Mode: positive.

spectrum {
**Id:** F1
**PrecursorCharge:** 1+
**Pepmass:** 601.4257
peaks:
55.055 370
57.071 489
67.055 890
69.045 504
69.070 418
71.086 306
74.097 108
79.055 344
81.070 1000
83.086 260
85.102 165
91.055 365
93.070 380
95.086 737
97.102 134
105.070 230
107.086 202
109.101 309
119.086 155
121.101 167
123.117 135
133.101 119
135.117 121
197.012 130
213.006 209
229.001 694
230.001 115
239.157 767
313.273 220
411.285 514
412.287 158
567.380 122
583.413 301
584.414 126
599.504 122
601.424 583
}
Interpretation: Small ions: 135.117 C10H15+, 133.101 C10H13+, 123.117 C9H15+, 121.101 C9H13+, 119.086 C9H11+, 109.101 C8H13+, 107.086 C8H11+, 105.070 C8H9+, 97.102 C7H13+, 95.086 C7H11+, 93.070 C7H9+, 91.055 C7H7+, 85.102 C6H13+, 83.086 C6H11+, 81.070 C6H9+, 79.055 C6H7+, 74.097 C4H12N+, 71.086 C5H11+, 69.070 C5H9+, 69.045 C3H5N2+, 67.055 C5H7+, 57.071 C4H9+, 55.055 C4H7+. Commonly read as 91.055 (benzyl or tropylium), though other structures fit. Ranked ion formulas (unconfirmed): C32H61N2O6S+ (score 0.12, explains 100%). Retention time: 3.8 min.

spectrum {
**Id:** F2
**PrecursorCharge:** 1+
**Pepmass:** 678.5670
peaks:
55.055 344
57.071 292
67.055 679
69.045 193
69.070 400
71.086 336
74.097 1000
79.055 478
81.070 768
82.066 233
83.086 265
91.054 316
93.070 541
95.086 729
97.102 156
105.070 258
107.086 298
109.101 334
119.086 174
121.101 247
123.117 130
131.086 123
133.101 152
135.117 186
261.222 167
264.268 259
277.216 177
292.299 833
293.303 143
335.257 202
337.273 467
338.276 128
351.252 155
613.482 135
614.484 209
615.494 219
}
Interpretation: Tentative composition C41H76NO6+. Estimated probability 0.81. Retention time: 3.8 min.
Fragment ions: 337.273 C21H37O3+; 292.299 C20H38N+; 277.216 C18H29O2+; 264.268 C18H34N+; 261.222 C18H29O+; 135.117 C10H15+; 133.101 C10H13+; 131.086 C10H11+; 123.117 C9H15+; 121.101 C9H13+; 119.086 C9H11+; 109.101 C8H13+; 107.086 C8H11+; 105.070 C8H9+; 97.102 C7H13+; 95.086 C7H11+; 93.070 C7H9+; 91.054 C7H7+; 83.086 C6H11+; 81.070 C6H9+; 79.055 C6H7+; 71.086 C5H11+; 69.070 C5H9+; 67.055 C5H7+; 57.071 C4H9+; 55.055 C4H7+

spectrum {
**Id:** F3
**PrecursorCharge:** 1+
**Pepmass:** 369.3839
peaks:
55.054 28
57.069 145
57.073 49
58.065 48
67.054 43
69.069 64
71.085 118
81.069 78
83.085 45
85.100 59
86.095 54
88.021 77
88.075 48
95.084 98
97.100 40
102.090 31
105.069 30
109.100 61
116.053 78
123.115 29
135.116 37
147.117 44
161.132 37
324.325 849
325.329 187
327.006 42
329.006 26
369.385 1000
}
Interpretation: Likely formula C23H48N2O ([M+H]+, ion C23H49N2O+). Retention time: 3.8 min.

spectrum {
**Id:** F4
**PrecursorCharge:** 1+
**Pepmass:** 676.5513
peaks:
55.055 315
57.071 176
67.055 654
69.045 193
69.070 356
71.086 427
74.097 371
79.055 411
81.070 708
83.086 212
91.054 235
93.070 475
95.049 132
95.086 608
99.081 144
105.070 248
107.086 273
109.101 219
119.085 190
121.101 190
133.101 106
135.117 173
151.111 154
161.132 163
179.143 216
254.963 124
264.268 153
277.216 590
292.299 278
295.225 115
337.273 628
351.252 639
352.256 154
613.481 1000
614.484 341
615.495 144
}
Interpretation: Small ions: 135.117 C10H15+, 133.101 C10H13+, 121.101 C9H13+, 119.085 C9H11+, 109.101 C8H13+, 107.086 C8H11+, 105.070 C8H9+, 99.081 C6H11O+, 95.086 C7H11+, 95.049 C6H7O+, 93.070 C7H9+, 91.054 C7H7+, 83.086 C6H11+, 81.070 C6H9+, 79.055 C6H7+, 74.097 C4H12N+, 71.086 C5H11+, 69.070 C5H9+, 69.045 C3H5N2+, 67.055 C5H7+, 57.071 C4H9+, 55.055 C4H7+. Commonly read as 91.054 (benzyl or tropylium), though other structures fit. Retention time: 3.8 min.

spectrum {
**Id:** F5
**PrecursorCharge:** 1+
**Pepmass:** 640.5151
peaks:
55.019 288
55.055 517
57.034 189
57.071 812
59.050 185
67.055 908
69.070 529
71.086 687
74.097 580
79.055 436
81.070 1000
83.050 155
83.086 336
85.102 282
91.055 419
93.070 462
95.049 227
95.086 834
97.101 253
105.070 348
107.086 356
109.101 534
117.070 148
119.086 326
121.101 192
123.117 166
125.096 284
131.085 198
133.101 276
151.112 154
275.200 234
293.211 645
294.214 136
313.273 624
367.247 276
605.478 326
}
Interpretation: Tentative composition C37H70NO7+. Estimated probability 0.76. Retention time: 3.8 min.
Fragment ions: 605.478 C37H65O6+ (H2O + NH3 lost); 313.273 C19H37O3+; 293.211 C18H29O3+; 151.112 C10H15O+; 133.101 C10H13+; 131.085 C10H11+; 125.096 C8H13O+; 123.117 C9H15+; 121.101 C9H13+; 119.086 C9H11+; 117.070 C9H9+; 109.101 C8H13+; 107.086 C8H11+; 105.070 C8H9+; 97.101 C7H13+; 95.086 C7H11+; 95.049 C6H7O+; 93.070 C7H9+; 91.055 C7H7+; 85.102 C6H13+; 83.086 C6H11+; 83.050 C5H7O+; 81.070 C6H9+; 79.055 C6H7+; 71.086 C5H11+; 69.070 C5H9+; 67.055 C5H7+; 59.050 C3H7O+; 57.071 C4H9+; 57.034 C3H5O+; 55.055 C4H7+; 55.019 C3H3O+

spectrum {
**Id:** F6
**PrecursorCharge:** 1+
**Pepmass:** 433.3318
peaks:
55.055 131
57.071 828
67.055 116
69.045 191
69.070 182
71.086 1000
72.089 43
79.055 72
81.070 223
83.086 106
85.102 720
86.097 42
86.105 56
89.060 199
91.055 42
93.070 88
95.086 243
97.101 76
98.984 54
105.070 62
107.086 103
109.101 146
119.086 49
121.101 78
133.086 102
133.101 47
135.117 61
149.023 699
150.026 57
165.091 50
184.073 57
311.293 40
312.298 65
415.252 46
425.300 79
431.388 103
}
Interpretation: Likely formula C27H44O4 ([M+H]+, ion C27H45O4+). Estimated probability 0.71. Retention time: 3.8 min.
Fragment ions: 165.091 C10H13O2+; 149.023 C8H5O3+; 135.117 C10H15+; 133.101 C10H13+; 121.101 C9H13+; 119.086 C9H11+; 109.101 C8H13+; 107.086 C8H11+; 105.070 C8H9+; 97.101 C7H13+; 95.086 C7H11+; 93.070 C7H9+; 91.055 C7H7+; 85.102 C6H13+; 83.086 C6H11+; 81.070 C6H9+; 79.055 C6H7+; 71.086 C5H11+; 69.070 C5H9+; 67.055 C5H7+; 57.071 C4H9+; 55.055 C4H7+

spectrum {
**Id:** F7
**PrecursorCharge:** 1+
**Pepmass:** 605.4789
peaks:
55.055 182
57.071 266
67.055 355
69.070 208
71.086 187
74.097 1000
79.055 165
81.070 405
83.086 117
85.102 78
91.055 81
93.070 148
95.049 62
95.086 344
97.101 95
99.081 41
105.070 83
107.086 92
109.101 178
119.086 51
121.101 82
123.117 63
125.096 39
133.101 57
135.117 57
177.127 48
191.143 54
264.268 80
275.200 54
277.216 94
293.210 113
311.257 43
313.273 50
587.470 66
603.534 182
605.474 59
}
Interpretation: Ion formula C37H65O6+; adduct and structure open. Estimated probability 0.99. Retention time: 3.8 min.
Fragment ions: 605.474 precursor; 587.470 C37H63O5+ (H2O lost); 313.273 C19H37O3+; 277.216 C18H29O2+; 191.143 C13H19O+; 177.127 C12H17O+; 135.117 C10H15+; 133.101 C10H13+; 123.117 C9H15+; 121.101 C9H13+; 119.086 C9H11+; 109.101 C8H13+; 107.086 C8H11+; 105.070 C8H9+; 99.081 C6H11O+; 97.101 C7H13+; 95.086 C7H11+; 95.049 C6H7O+; 93.070 C7H9+; 91.055 C7H7+; 85.102 C6H13+; 83.086 C6H11+; 81.070 C6H9+; 79.055 C6H7+; 71.086 C5H11+; 69.070 C5H9+; 67.055 C5H7+; 57.071 C4H9+; 55.055 C4H7+

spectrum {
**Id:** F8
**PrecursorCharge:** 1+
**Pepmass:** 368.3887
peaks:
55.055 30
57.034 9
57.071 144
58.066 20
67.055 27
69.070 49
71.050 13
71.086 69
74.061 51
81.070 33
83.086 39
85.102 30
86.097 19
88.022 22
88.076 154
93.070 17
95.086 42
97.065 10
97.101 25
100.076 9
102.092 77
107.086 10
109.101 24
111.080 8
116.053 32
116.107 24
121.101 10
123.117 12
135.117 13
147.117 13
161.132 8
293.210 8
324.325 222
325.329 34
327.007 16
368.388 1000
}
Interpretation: Ion formula C24H50NO+; adduct and structure open. Likely class: Fatty Acyls. Estimated probability 1.00. Retention time: 3.8 min.
Fragment ions: 368.388 precursor; 135.117 C10H15+; 123.117 C9H15+; 121.101 C9H13+; 116.107 C6H14NO+; 109.101 C8H13+; 107.086 C8H11+; 102.092 C5H12NO+; 100.076 C5H10NO+; 97.101 C7H13+; 97.065 C6H9O+; 95.086 C7H11+; 93.070 C7H9+; 88.076 C4H10NO+; 86.097 C5H12N+; 85.102 C6H13+; 83.086 C6H11+; 81.070 C6H9+; 74.061 C3H8NO+; 71.086 C5H11+; 71.050 C4H7O+; 69.070 C5H9+; 67.055 C5H7+; 58.066 C3H8N+; 57.071 C4H9+; 57.034 C3H5O+; 55.055 C4H7+

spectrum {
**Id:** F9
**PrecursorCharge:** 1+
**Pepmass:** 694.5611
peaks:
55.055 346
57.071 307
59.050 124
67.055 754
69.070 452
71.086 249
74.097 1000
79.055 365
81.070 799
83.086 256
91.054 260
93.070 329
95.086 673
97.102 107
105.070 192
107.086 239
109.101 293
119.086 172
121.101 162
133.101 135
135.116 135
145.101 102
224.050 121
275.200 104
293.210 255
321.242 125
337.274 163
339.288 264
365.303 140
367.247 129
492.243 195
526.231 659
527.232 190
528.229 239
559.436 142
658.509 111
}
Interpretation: Small ions: 145.101 C11H13+, 121.101 C9H13+, 119.086 C9H11+, 109.101 C8H13+, 107.086 C8H11+, 105.070 C8H9+, 97.102 C7H13+, 95.086 C7H11+, 93.070 C7H9+, 91.054 C7H7+, 83.086 C6H11+, 81.070 C6H9+, 79.055 C6H7+, 74.097 C4H12N+, 71.086 C5H11+, 69.070 C5H9+, 67.055 C5H7+, 59.050 C3H7O+, 57.071 C4H9+, 55.055 C4H7+. Commonly read as 91.054 (benzyl or tropylium), though other structures fit. Retention time: 3.8 min.

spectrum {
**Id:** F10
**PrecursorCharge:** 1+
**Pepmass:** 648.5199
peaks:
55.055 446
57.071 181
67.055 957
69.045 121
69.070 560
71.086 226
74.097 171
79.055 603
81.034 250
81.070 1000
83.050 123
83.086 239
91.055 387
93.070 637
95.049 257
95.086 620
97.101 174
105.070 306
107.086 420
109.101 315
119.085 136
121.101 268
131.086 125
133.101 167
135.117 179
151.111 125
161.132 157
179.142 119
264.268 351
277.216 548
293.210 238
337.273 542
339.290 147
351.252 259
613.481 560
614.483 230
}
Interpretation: Tentative composition C39H70NO6+. Retention time: 3.8 min.
Fragment ions: 613.481 C39H65O5+ (H2O + NH3 lost); 351.252 C21H35O4+; 339.290 C21H39O3+; 277.216 C18H29O2+; 161.132 C12H17+; 151.111 C10H15O+; 135.117 C10H15+; 133.101 C10H13+; 131.086 C10H11+; 121.101 C9H13+; 119.085 C9H11+; 109.101 C8H13+; 107.086 C8H11+; 105.070 C8H9+; 97.101 C7H13+; 95.086 C7H11+; 95.049 C6H7O+; 93.070 C7H9+; 91.055 C7H7+; 83.086 C6H11+; 83.050 C5H7O+; 81.070 C6H9+; 81.034 C5H5O+; 79.055 C6H7+; 71.086 C5H11+; 69.070 C5H9+; 67.055 C5H7+; 57.071 C4H9+; 55.055 C4H7+

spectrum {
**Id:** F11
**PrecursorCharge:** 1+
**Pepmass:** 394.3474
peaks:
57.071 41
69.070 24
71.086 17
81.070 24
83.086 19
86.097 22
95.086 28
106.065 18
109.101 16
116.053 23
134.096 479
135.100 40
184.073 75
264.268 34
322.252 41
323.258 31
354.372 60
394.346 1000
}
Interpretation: [M+H]+ of C28H43N, probably DODPA, CC(C)(C)CC(C)(C)c1ccc(Nc2ccc(C(C)(C)CC(C)(C)C)cc2)cc1. Likely class: Benzene and substituted derivatives. Estimated probability 0.76. Retention time: 3.8 min.
Fragment ions: 394.346 precursor; 134.096 C9H12N+; 95.086 C7H11+; 86.097 C5H12N+; 83.086 C6H11+; 81.070 C6H9+; 69.070 C5H9+; 57.071 C4H9+ (*C(C)(C)C)
Structure candidates for C28H43N [M+H]+, most likely first: DODPA, CC(C)(C)CC(C)(C)c1ccc(Nc2ccc(C(C)(C)CC(C)(C)C)cc2)cc1 (0.76); other (0.24)

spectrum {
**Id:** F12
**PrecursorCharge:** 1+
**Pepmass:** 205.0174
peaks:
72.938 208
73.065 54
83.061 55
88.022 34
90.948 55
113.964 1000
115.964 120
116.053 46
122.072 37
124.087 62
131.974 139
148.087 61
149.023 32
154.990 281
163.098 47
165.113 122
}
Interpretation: Probably not a sample metabolite as such: iron adduct ion, FeC7H9N4+. Estimated probability 0.64. Retention time: 3.8 min.

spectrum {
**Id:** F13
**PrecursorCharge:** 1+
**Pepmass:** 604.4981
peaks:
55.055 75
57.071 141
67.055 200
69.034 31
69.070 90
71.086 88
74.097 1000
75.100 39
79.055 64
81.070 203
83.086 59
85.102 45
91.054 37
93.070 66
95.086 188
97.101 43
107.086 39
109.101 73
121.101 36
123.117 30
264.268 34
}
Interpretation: Ranked ion formulas (unconfirmed): C34H70NO5S+ (score 0.83, explains 94%). Under C34H70NO5S+: peaks explained: 109.101 C8H13+, 97.101 C7H13+, 95.086 C7H11+, 93.070 C7H9+, 85.102 C6H13+, 83.086 C6H11+, 81.070 C6H9+, 79.055 C6H7+, 71.086 C5H11+, 69.070 C5H9+, 67.055 C5H7+, 57.071 C4H9+, 55.055 C4H7+. Retention time: 3.8 min.

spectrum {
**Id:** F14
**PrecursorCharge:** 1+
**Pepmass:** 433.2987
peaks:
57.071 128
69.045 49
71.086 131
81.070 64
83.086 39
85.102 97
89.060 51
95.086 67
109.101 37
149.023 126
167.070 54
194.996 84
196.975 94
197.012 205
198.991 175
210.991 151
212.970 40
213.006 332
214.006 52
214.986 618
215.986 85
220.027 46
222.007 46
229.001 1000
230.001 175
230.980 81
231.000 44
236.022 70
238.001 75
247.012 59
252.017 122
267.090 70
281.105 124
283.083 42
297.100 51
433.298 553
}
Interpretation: Small ions: 95.086 C7H11+, 89.060 C4H9O2+, 85.102 C6H13+, 81.070 C6H9+, 71.086 C5H11+, 57.071 C4H9+. Retention time: 3.9 min.

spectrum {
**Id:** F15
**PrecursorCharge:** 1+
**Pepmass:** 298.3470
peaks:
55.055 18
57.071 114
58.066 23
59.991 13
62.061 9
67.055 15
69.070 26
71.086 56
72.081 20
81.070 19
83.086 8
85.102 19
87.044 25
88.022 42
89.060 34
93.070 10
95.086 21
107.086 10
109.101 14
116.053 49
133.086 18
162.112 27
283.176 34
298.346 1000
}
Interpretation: Tentative composition C20H44N+. This spectrum alone may not be enough to confirm it. Retention time: 3.9 min.

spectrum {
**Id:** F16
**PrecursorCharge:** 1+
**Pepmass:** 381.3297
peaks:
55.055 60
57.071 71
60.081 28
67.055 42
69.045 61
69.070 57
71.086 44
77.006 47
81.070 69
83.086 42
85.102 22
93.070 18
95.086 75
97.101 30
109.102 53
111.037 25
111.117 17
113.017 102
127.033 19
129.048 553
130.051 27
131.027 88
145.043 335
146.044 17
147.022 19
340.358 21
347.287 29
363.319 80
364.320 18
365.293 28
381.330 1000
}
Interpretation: Precursor loses H2O to 363.319. Small ions: 109.102 C8H13+, 97.101 C7H13+, 95.086 C7H11+, 83.086 C6H11+, 81.070 C6H9+, 71.086 C5H11+, 69.070 C5H9+, 69.045 C3H5N2+, 67.055 C5H7+, 60.081 C3H10N+, 57.071 C4H9+, 55.055 C4H7+. Retention time: 3.9 min.

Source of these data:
MS platform: Q Exactive Plus
Run type: standard
Method: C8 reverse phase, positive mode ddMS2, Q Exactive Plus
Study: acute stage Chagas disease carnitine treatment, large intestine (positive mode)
